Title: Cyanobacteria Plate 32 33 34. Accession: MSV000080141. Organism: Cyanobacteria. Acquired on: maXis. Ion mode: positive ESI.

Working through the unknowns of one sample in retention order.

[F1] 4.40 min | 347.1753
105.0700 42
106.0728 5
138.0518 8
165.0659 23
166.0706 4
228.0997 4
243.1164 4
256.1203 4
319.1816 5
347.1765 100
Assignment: Likely formula C22H22N2O2 ([M+H]+, ion C22H23N2O2+). Estimated probability 0.87.
Fragment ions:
  m/z 347.1765 C22H23N2O2+ (precursor)
  m/z 319.1816 C21H23N2O+ (loss of CO)
  m/z 256.1203 C15H16N2O2+•
  m/z 243.1164 C19H15+
  m/z 165.0659 C8H9N2O2+
  m/z 105.0700 C8H9+
Ranked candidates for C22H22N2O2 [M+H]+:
  2,5-bis(2-phenylethylamino)cyclohexa-2,5-diene-1,4-dione, O=C1C=C(NCCc2ccccc2)C(=O)C=C1NCCc1ccccc1 (0.48)
  something else (0.52)

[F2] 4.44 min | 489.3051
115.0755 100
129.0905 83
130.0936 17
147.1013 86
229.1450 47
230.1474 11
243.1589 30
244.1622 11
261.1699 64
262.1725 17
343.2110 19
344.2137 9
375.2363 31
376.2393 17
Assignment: Likely formula C25H44O9 ([M+H]+, ion C25H45O9+). Estimated probability 0.73.
Fragment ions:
  m/z 375.2363 C19H35O7+
  m/z 343.2110 C18H31O6+
  m/z 261.1699 C13H25O5+
  m/z 243.1589 C13H23O4+
  m/z 147.1013 C7H15O3+
  m/z 129.0905 C7H13O2+
  m/z 115.0755 C6H11O2+

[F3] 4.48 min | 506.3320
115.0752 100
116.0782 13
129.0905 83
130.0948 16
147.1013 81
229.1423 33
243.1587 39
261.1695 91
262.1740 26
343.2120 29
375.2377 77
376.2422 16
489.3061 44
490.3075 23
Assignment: Precursor loses NH3 to 489.3061. Formula: undetermined. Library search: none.

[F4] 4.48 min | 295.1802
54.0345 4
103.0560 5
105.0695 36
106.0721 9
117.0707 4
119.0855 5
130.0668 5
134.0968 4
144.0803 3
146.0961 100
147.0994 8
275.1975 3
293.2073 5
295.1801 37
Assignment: Likely formula C19H22N2O ([M+H]+, ion C19H23N2O+). Estimated probability 0.89.
Fragment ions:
  m/z 295.1801 C19H23N2O+ (precursor)
  m/z 146.0961 C10H12N+
  m/z 134.0968 C9H12N+
  m/z 119.0855 C9H11+
  m/z 117.0707 C9H9+
  m/z 105.0695 C8H9+

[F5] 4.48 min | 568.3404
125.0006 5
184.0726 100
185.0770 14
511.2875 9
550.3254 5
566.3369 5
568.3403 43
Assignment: Probably LPC 22:6, C30H50NO7P, as [M+H]+. Estimated probability 0.71.
Fragment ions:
  m/z 550.3254 C30H49NO6P+ (loss of H2O)
  m/z 184.0726 C5H15NO4P+
  m/z 125.0006 C2H6O4P+

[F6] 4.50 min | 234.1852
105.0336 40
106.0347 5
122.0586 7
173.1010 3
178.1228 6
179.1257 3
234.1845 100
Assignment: Tentatively N,N-dibutylbenzamide, CCCCN(CCCC)C(=O)c1ccccc1 (C15H23NO, [M+H]+). Estimated probability 0.51.
Fragment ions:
  m/z 234.1845 C15H24NO+ (precursor)
  m/z 178.1228 C11H16NO+ (loss of C4H8)
  m/z 105.0336 C7H5O+
Ranked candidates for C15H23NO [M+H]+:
  N,N-dibutylbenzamide, CCCCN(CCCC)C(=O)c1ccccc1 (0.51)
  something else (0.49)

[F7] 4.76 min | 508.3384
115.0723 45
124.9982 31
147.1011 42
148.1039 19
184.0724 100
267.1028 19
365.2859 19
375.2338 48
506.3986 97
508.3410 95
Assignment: Tentatively the lipid LPC 17:1 (C25H50NO7P, [M+H]+).

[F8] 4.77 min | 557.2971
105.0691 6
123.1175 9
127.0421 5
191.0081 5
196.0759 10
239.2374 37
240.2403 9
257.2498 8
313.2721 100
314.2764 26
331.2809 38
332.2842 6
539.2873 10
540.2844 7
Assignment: Tentatively the lipid SQMG 16:0 (C25H48O11S, [M+H]+). Estimated probability 0.62.
Fragment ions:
  m/z 539.2873 C25H47O10S+ (loss of H2O)
  m/z 313.2721 C19H37O3+
  m/z 239.2374 C16H31O+
  m/z 123.1175 C9H15+
  m/z 105.0691 C8H9+

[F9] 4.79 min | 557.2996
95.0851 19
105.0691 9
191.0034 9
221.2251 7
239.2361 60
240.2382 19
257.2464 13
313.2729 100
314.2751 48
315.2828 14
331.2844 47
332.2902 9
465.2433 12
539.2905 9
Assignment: Tentatively the lipid SQMG 16:0 (C25H48O11S, [M+H]+). Estimated probability 0.63.
Fragment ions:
  m/z 539.2905 C25H47O10S+ (loss of H2O)
  m/z 331.2844 C19H39O4+
  m/z 313.2729 C19H37O3+
  m/z 257.2464 C16H33O2+
  m/z 239.2361 C16H31O+
  m/z 221.2251 C16H29+
  m/z 191.0034 C2H7O10+
  m/z 105.0691 C8H9+
  m/z 95.0851 C7H11+

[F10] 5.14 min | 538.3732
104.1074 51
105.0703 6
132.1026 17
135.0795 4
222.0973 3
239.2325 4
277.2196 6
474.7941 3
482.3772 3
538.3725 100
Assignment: Likely LDGCC 20:4, CCC=CCC=CCC=CCC=CCCCCCCC(=O)OCC(O)COC(OCC[N+](C)(C)C)C(=O)[O-] or a close isomer (C30H51NO7, [M+H]+). Estimated probability 0.78.
Fragment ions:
  m/z 538.3725 C30H52NO7+ (precursor)
  m/z 222.0973 C8H16NO6+
  m/z 135.0795 C9H11O+
  m/z 132.1026 C6H14NO2+
  m/z 105.0703 C8H9+
  m/z 104.1074 C5H14NO+
Ranked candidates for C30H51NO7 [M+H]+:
  LDGCC 20:4, CCC=CCC=CCC=CCC=CCCCCCCC(=O)OCC(O)COC(OCC[N+](C)(C)C)C(=O)[O-] (0.34)
  something else (0.66)

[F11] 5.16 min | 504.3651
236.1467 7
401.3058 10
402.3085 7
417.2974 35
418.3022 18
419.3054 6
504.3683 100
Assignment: Candidate ion formulas, none certain: C25H50N3O7+ 0.09. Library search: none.

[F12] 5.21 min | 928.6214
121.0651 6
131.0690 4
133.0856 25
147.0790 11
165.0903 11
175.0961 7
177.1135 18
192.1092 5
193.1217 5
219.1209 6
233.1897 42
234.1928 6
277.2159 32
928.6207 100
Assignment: Likely formula C46H86O17 ([M+NH4]+, ion C46H90NO17+). Estimated probability 0.73.
Fragment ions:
  m/z 928.6207 C46H90NO17+ (precursor)
  m/z 277.2159 C18H29O2+
  m/z 233.1897 C16H25O+
  m/z 193.1217 C12H17O2+
  m/z 175.0961 C8H15O4+
  m/z 165.0903 C10H13O2+
  m/z 133.0856 C6H13O3+
  m/z 121.0651 C8H9O+
Ranked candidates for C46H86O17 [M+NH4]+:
  CC(C)(C)CC(C)(C)c1ccc(OCCOCCOCCOCCOCCOCCOCCOCCOCCOCCOCCOCCOCCOCCOCCOCCO)cc1 (0.27)
  CCCCCCCCc1ccc(OCCOCCOCCOCCOCCOCCOCCOCCOCCOCCOCCOCCOCCOCCOCCOCCO)cc1 (0.13)
  something else (0.60)

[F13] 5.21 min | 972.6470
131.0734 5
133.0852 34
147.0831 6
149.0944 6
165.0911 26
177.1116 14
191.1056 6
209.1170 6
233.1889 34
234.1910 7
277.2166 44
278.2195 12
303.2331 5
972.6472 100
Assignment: Tentative composition C48H94NO18+. Estimated probability 0.71.
Fragment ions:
  m/z 972.6472 C48H94NO18+ (precursor)
  m/z 303.2331 C20H31O2+
  m/z 277.2166 C18H29O2+
  m/z 233.1889 C16H25O+
  m/z 209.1170 C12H17O3+
  m/z 191.1056 C12H15O2+
  m/z 165.0911 C10H13O2+
  m/z 133.0852 C6H13O3+
Ranked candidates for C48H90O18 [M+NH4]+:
  CC(C)(C)CC(C)(C)c1ccc(OCCOCCOCCOCCOCCOCCOCCOCCOCCOCCOCCOCCOCCOCCOCCOCCOCCO)cc1 (0.20)
  CCCCCCCCc1ccc(OCCOCCOCCOCCOCCOCCOCCOCCOCCOCCOCCOCCOCCOCCOCCOCCOCCO)cc1 (0.18)
  something else (0.62)

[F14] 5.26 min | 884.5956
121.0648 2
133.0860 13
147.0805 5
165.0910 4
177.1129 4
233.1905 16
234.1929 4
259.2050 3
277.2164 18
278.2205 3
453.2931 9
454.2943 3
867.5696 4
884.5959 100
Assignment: Tentative composition C44H86NO16+. Estimated probability 0.72.
Fragment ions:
  m/z 884.5959 C44H86NO16+ (precursor)
  m/z 867.5696 C44H83O16+ (loss of NH3)
  m/z 277.2164 C18H29O2+
  m/z 259.2050 C18H27O+
  m/z 233.1905 C16H25O+
  m/z 165.0910 C10H13O2+
  m/z 147.0805 C10H11O+
  m/z 133.0860 C6H13O3+
  m/z 121.0648 C8H9O+

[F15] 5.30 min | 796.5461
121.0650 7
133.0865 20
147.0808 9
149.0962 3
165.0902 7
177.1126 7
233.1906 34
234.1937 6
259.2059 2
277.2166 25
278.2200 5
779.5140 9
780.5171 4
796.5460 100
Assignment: Likely formula C40H74O14 ([M+NH4]+, ion C40H78NO14+). Estimated probability 0.90.
Fragment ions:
  m/z 796.5460 C40H78NO14+ (precursor)
  m/z 779.5140 C40H75O14+ (loss of NH3)
  m/z 277.2166 C18H29O2+
  m/z 259.2059 C18H27O+
  m/z 233.1906 C16H25O+
  m/z 165.0902 C10H13O2+
  m/z 149.0962 C10H13O+
  m/z 147.0808 C10H11O+
  m/z 133.0865 C6H13O3+
  m/z 121.0650 C8H9O+
Ranked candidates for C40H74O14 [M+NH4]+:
  Triton X-100.13, CC(C)(C)CC(C)(C)c1ccc(OCCOCCOCCOCCOCCOCCOCCOCCOCCOCCOCCOCCOCCO)cc1 (0.46)
  CCCCCCCCc1ccc(OCCOCCOCCOCCOCCOCCOCCOCCOCCOCCOCCOCCOCCO)cc1 (0.13)
  something else (0.41)

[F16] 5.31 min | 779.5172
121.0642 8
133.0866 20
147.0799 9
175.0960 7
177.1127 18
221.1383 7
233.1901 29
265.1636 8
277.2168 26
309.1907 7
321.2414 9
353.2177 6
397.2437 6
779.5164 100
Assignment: Likely formula C40H74O14 ([M+H]+, ion C40H75O14+). Estimated probability 0.72.
Fragment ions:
  m/z 779.5164 C40H75O14+ (precursor)
  m/z 397.2437 C18H37O9+
  m/z 353.2177 C16H33O8+
  m/z 321.2414 C20H33O3+
  m/z 309.1907 C14H29O7+
  m/z 277.2168 C18H29O2+
  m/z 265.1636 C12H25O6+
  m/z 233.1901 C16H25O+
  m/z 221.1383 C10H21O5+
  m/z 175.0960 C8H15O4+
  m/z 147.0799 C10H11O+
  m/z 133.0866 C6H13O3+
  m/z 121.0642 C8H9O+
Ranked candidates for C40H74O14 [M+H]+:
  Triton X-100.13, CC(C)(C)CC(C)(C)c1ccc(OCCOCCOCCOCCOCCOCCOCCOCCOCCOCCOCCOCCOCCO)cc1 (0.34)
  CCCCCCCCc1ccc(OCCOCCOCCOCCOCCOCCOCCOCCOCCOCCOCCOCCOCCO)cc1 (0.21)
  something else (0.45)

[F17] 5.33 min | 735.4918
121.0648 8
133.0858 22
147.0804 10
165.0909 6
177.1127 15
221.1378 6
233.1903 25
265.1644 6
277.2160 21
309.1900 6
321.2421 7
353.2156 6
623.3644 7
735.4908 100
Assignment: Tentatively CC(C)(C)CC(C)(C)c1ccc(OCCOCCOCCOCCOCCOCCOCCOCCOCCOCCOCCOCCO)cc1 or a related isomer (C38H70O13, [M+H]+). Estimated probability 0.51.
Fragment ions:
  m/z 735.4908 C38H71O13+ (precursor)
  m/z 623.3644 C30H55O13+
  m/z 353.2156 C16H33O8+
  m/z 321.2421 C20H33O3+
  m/z 309.1900 C14H29O7+
  m/z 277.2160 C18H29O2+
  m/z 265.1644 C12H25O6+
  m/z 233.1903 C16H25O+
  m/z 221.1378 C10H21O5+
  m/z 165.0909 C10H13O2+
  m/z 147.0804 C10H11O+
  m/z 133.0858 C6H13O3+
  m/z 121.0648 C8H9O+
Ranked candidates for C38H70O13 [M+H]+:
  CC(C)(C)CC(C)(C)c1ccc(OCCOCCOCCOCCOCCOCCOCCOCCOCCOCCOCCOCCO)cc1 (0.23)
  CCCCCCCCc1ccc(OCCOCCOCCOCCOCCOCCOCCOCCOCCOCCOCCOCCO)cc1 (0.04)
  something else (0.73)

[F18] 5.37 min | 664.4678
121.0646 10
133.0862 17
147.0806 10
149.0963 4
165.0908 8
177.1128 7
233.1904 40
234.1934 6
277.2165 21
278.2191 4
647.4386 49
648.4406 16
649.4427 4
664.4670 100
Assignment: Tentatively Oxtoxynol-10, CC(C)(C)CC(C)(C)c1ccc(OCCOCCOCCOCCOCCOCCOCCOCCOCCOCCO)cc1 (C34H62O11, [M+NH4]+). Likely class: Benzene and substituted derivatives. Estimated probability 0.60.
Fragment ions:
  m/z 664.4670 C34H66NO11+ (precursor)
  m/z 647.4386 C34H63O11+ (loss of NH3)
  m/z 277.2165 C18H29O2+
  m/z 233.1904 C16H25O+
  m/z 165.0908 C10H13O2+
  m/z 149.0963 C10H13O+
  m/z 147.0806 C10H11O+
  m/z 133.0862 C6H13O3+
  m/z 121.0646 C8H9O+
Ranked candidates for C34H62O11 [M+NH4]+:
  Oxtoxynol-10, CC(C)(C)CC(C)(C)c1ccc(OCCOCCOCCOCCOCCOCCOCCOCCOCCOCCO)cc1 (0.60)
  CCCCCCCCc1ccc(OCCOCCOCCOCCOCCOCCOCCOCCOCCOCCO)cc1 (0.10)
  CCCCCC(C)(C)c1ccc(OCCOCCOCCOCCOCCOCCOCCOCCOCCOCCO)cc1 (0.04)
  something else (0.26)

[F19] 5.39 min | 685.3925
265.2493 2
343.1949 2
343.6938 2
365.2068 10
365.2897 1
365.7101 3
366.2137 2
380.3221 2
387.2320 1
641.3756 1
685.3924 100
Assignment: Tentatively Oxtoxynol-10, CC(C)(C)CC(C)(C)c1ccc(OCCOCCOCCOCCOCCOCCOCCOCCOCCOCCO)cc1 (C34H62O11, [M+K]+). Likely class: Benzene and substituted derivatives. Another ion of the same compound would help confirm this. Estimated probability 0.54.
Fragment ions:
  m/z 685.3924 C34H62KO11+ (precursor)
  m/z 387.2320 C22H36KO3+
  m/z 365.2897 C19H41O6+
  m/z 365.2068 C19H34KO4+
  m/z 343.1949 C14H31O9+

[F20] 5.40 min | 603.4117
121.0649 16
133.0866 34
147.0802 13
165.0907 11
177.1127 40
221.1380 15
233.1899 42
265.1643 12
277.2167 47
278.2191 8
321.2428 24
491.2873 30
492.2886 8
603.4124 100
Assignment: Candidate ion formulas, none certain: C32H59O10+ 0.57. If right, neutral C32H58O10, [M+H]+. If C32H59O10+: assigned ions: 491.2873 C24H43O10+, 321.2428 C20H33O3+, 277.2167 C18H29O2+, 265.1643 C12H25O6+, 233.1899 C16H25O+, 221.1380 C10H21O5+, 165.0907 C10H13O2+, 147.0802 C10H11O+, 133.0866 C6H13O3+, 121.0649 C8H9O+. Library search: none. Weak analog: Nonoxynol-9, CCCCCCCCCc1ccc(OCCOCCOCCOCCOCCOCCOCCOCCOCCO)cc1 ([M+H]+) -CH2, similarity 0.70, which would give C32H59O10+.

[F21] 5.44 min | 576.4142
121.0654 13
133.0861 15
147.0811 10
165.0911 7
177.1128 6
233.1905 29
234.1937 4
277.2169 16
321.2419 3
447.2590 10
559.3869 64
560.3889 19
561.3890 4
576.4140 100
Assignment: Likely Anapoe-X-114, CC(C)(C)CC(C)(C)c1ccc(OCCOCCOCCOCCOCCOCCOCCOCCO)cc1 (C30H54O9, [M+NH4]+). Likely class: Benzene and substituted derivatives. Estimated probability 0.74.
Fragment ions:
  m/z 576.4140 C30H58NO9+ (precursor)
  m/z 559.3869 C30H55O9+ (loss of NH3)
  m/z 447.2590 C22H39O9+ (*c1ccc(OCCOCCOCCOCCOCCOCCOCCOCCO)cc1)
  m/z 277.2169 C18H29O2+ (*CCOCCOc1ccc(C(C)(C)CC(C)(C)C)cc1)
  m/z 233.1905 C16H25O+ (*CCOc1ccc(C(C)(C)CC(C)(C)C)cc1)
  m/z 165.0911 C10H13O2+
  m/z 147.0811 C10H11O+
  m/z 133.0861 C6H13O3+ (*CCOCCOCCO)
  m/z 121.0654 C8H9O+
Ranked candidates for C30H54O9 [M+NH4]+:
  Anapoe-X-114, CC(C)(C)CC(C)(C)c1ccc(OCCOCCOCCOCCOCCOCCOCCOCCO)cc1 (0.74)
  CCCCCCCCc1ccc(OCCOCCOCCOCCOCCOCCOCCOCCO)cc1 (0.04)
  something else (0.22)

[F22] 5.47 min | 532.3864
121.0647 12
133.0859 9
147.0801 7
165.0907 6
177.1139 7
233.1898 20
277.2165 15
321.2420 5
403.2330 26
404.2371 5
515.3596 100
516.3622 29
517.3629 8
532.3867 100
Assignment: Likely CC(C)(C)CC(C)(C)c1ccc(OCCOCCOCCOCCOCCOCCOCCO)cc1 (C28H50O8, [M+NH4]+). Likely class: Benzene and substituted derivatives. Estimated probability 0.76.
Fragment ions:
  m/z 532.3867 C28H54NO8+ (precursor)
  m/z 515.3596 C28H51O8+ (loss of NH3)
  m/z 403.2330 C20H35O8+ (*c1ccc(OCCOCCOCCOCCOCCOCCOCCO)cc1)
  m/z 277.2165 C18H29O2+ (*CCOCCOc1ccc(C(C)(C)CC(C)(C)C)cc1)
  m/z 233.1898 C16H25O+ (*CCOc1ccc(C(C)(C)CC(C)(C)C)cc1)
  m/z 165.0907 C10H13O2+
  m/z 147.0801 C10H11O+
  m/z 121.0647 C8H9O+
Ranked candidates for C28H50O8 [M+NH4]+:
  CC(C)(C)CC(C)(C)c1ccc(OCCOCCOCCOCCOCCOCCOCCO)cc1 (0.76)
  CCCCCC(C)(C)c1ccc(OCCOCCOCCOCCOCCOCCOCCO)cc1 (0.04)
  something else (0.20)

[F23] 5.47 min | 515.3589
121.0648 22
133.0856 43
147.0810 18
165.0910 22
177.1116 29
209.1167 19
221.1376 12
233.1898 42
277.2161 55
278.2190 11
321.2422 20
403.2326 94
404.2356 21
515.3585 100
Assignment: Tentatively CC(C)(C)CC(C)(C)c1ccc(OCCOCCOCCOCCOCCOCCOCCO)cc1 (C28H50O8, [M+H]+). Likely class: Benzene and substituted derivatives. Estimated probability 0.63.
Fragment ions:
  m/z 515.3585 C28H51O8+ (precursor)
  m/z 403.2326 C20H35O8+
  m/z 321.2422 C20H33O3+
  m/z 277.2161 C18H29O2+
  m/z 233.1898 C16H25O+
  m/z 209.1167 C12H17O3+
  m/z 165.0910 C10H13O2+
  m/z 147.0810 C10H11O+
  m/z 121.0648 C8H9O+
Ranked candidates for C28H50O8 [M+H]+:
  CC(C)(C)CC(C)(C)c1ccc(OCCOCCOCCOCCOCCOCCOCCO)cc1 (0.63)
  something else (0.37)

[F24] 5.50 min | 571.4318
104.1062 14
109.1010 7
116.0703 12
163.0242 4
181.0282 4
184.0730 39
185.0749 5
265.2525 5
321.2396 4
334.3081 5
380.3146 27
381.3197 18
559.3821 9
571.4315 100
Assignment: Small ions: 116.0703 C5H10NO2+, 109.1010 C8H13+, 104.1062 C5H14NO+. Often a marker: 104.1062 (choline); isomers are possible. Formula: undetermined. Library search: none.

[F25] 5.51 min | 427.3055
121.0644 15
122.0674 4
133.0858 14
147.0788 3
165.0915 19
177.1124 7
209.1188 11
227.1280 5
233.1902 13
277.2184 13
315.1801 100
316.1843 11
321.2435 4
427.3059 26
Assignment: Likely CC(C)(C)CC(C)(C)c1ccc(OCCOCCOCCOCCOCCO)cc1 (C24H42O6, [M+H]+). Likely class: Benzene and substituted derivatives. Estimated probability 0.73.
Fragment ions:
  m/z 427.3059 C24H43O6+ (precursor)
  m/z 315.1801 C16H27O6+ (*c1ccc(OCCOCCOCCOCCOCCO)cc1)
  m/z 233.1902 C16H25O+ (*CCOc1ccc(C(C)(C)CC(C)(C)C)cc1)
  m/z 227.1280 C12H19O4+
  m/z 165.0915 C10H13O2+
  m/z 121.0644 C8H9O+
Ranked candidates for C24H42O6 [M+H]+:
  CC(C)(C)CC(C)(C)c1ccc(OCCOCCOCCOCCOCCO)cc1 (0.73)
  something else (0.27)

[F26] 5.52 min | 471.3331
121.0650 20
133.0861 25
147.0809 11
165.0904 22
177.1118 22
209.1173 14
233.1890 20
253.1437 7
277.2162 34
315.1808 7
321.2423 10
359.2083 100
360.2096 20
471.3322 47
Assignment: Tentatively CC(C)(C)CC(C)(C)c1ccc(OCCOCCOCCOCCOCCOCCO)cc1 (C26H46O7, [M+H]+). Likely class: Benzene and substituted derivatives. Estimated probability 0.60.
Fragment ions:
  m/z 471.3322 C26H47O7+ (precursor)
  m/z 359.2083 C18H31O7+
  m/z 321.2423 C20H33O3+
  m/z 315.1808 C16H27O6+
  m/z 277.2162 C18H29O2+
  m/z 253.1437 C14H21O4+
  m/z 233.1890 C16H25O+
  m/z 209.1173 C12H17O3+
  m/z 165.0904 C10H13O2+
  m/z 147.0809 C10H11O+
  m/z 121.0650 C8H9O+
Ranked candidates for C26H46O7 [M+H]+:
  CC(C)(C)CC(C)(C)c1ccc(OCCOCCOCCOCCOCCOCCO)cc1 (0.60)
  something else (0.40)

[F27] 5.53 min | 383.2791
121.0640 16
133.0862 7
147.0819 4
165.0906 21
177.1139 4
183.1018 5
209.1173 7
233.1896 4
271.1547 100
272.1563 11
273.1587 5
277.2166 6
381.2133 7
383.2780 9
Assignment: Tentatively Triton X-45(n=4), CC(C)(C)CC(C)(C)c1ccc(OCCOCCOCCOCCO)cc1 (C22H38O5, [M+H]+). Likely class: Benzene and substituted derivatives. Estimated probability 0.69.
Fragment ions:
  m/z 383.2780 C22H39O5+ (precursor)
  m/z 277.2166 C18H29O2+
  m/z 271.1547 C14H23O5+
  m/z 233.1896 C16H25O+
  m/z 209.1173 C12H17O3+
  m/z 183.1018 C10H15O3+
  m/z 165.0906 C10H13O2+
  m/z 121.0640 C8H9O+
Ranked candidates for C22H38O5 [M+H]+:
  Triton X-45(n=4), CC(C)(C)CC(C)(C)c1ccc(OCCOCCOCCOCCO)cc1 (0.69)
  CCCCCC(C)(C)c1ccc(OCCOCCOCCOCCO)cc1 (0.04)
  something else (0.27)

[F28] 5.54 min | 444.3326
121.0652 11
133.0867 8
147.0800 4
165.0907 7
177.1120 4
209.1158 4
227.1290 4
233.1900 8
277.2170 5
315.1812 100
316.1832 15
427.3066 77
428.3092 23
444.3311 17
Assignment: Likely CC(C)(C)CC(C)(C)c1ccc(OCCOCCOCCOCCOCCO)cc1 (C24H42O6, [M+NH4]+). Likely class: Benzene and substituted derivatives. Estimated probability 0.75.
Fragment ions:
  m/z 444.3311 C24H46NO6+ (precursor)
  m/z 427.3066 C24H43O6+ (loss of NH3)
  m/z 315.1812 C16H27O6+ (*c1ccc(OCCOCCOCCOCCOCCO)cc1)
  m/z 233.1900 C16H25O+ (*CCOc1ccc(C(C)(C)CC(C)(C)C)cc1)
  m/z 209.1158 C12H17O3+
  m/z 165.0907 C10H13O2+
  m/z 121.0652 C8H9O+
Ranked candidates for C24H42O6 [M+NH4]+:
  CC(C)(C)CC(C)(C)c1ccc(OCCOCCOCCOCCOCCO)cc1 (0.75)
  CCCCCC(C)(C)c1ccc(OCCOCCOCCOCCOCCO)cc1 (0.05)
  something else (0.20)

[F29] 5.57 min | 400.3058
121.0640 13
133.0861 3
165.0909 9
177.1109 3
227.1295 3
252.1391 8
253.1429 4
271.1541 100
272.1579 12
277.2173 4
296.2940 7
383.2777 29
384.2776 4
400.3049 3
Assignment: Tentatively Triton X-45(n=4), CC(C)(C)CC(C)(C)c1ccc(OCCOCCOCCOCCO)cc1 (C22H38O5, [M+NH4]+). Likely class: Benzene and substituted derivatives. Estimated probability 0.66.
Fragment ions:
  m/z 400.3049 C22H42NO5+ (precursor)
  m/z 383.2777 C22H39O5+ (loss of NH3)
  m/z 296.2940 C19H38NO+
  m/z 271.1541 C14H23O5+
  m/z 165.0909 C10H13O2+
  m/z 121.0640 C8H9O+
Ranked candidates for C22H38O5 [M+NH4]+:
  Triton X-45(n=4), CC(C)(C)CC(C)(C)c1ccc(OCCOCCOCCOCCO)cc1 (0.66)
  CCCCCC(C)(C)c1ccc(OCCOCCOCCOCCO)cc1 (0.03)
  something else (0.31)
